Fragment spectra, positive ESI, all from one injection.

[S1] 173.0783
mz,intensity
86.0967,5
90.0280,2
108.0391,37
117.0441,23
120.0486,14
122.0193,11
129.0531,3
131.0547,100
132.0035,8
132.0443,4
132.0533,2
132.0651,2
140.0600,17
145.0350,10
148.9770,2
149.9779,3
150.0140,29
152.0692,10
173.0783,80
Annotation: Tentative composition C6H14NaO4+. This spectrum alone may not be enough to confirm it. Some main peaks are unassigned, so the spectrum may be mixed. Elutes at 25.9 min.

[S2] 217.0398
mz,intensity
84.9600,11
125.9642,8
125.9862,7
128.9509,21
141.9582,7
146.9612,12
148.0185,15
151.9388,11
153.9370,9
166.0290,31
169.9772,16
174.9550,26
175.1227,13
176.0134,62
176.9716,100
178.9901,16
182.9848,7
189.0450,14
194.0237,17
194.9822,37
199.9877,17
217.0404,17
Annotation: Likely inorganic or metal-containing ion. Elutes at 25.9 min.

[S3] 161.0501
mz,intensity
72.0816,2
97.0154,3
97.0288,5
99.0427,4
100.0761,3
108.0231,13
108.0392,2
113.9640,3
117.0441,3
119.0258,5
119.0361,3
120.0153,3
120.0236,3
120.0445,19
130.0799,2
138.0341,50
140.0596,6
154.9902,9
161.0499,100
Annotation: By mass alone: 100.0761 C5H10NO+. Elutes at 25.9 min.

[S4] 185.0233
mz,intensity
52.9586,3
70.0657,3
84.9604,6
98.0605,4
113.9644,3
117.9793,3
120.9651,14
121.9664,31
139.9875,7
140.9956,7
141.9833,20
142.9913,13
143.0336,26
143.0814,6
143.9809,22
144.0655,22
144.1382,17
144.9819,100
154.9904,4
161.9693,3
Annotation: Unknown. Elutes at 25.9 min.

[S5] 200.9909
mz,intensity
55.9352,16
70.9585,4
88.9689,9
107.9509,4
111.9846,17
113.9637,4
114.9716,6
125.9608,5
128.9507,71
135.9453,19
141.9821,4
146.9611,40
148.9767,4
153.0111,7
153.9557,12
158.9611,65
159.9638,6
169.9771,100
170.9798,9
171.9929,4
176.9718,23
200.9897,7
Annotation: Likely inorganic or metal-containing ion. Elutes at 25.9 min.

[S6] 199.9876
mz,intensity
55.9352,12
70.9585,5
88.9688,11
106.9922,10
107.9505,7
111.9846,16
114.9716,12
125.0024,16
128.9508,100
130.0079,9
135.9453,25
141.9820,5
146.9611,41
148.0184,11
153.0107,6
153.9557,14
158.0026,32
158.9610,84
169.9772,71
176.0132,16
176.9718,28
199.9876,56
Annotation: Reads as iron adduct ion (FeC5H8N2O3+). Elutes at 25.9 min.

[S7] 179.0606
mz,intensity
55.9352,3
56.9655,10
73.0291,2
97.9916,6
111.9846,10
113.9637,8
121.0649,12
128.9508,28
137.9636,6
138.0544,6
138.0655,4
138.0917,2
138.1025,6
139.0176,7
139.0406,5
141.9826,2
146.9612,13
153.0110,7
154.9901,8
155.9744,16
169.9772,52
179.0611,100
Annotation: Not annotated. Elutes at 25.9 min.

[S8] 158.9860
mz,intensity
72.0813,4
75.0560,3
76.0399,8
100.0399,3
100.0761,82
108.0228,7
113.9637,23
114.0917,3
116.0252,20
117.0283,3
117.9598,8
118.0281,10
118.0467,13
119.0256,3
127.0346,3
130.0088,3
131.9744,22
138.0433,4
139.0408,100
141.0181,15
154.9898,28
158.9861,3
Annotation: Mass differences fit HCN to 131.9744, CH3NO to 113.9637. Elutes at 25.9 min.

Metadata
The study covers: Maribacter ulvicola strain DSM 15366, Algoriphagus sp. PR1, Zobellia uliginosa, Labrenzia sp. 011
Study design: Marine bacteria were cultured in marine broth and extracted by solid-phase extraction with stepwise methanol elution (20, 50, 100%). The data are for metabolite profiling of the extracts, with no defined comparison.
Extract: SPE with methanol steps (20, 50, 100%)
Medium: marine broth
Title: SPE extracts of four marine bacteria cultured in marine broth
Keywords: Marine bacteria
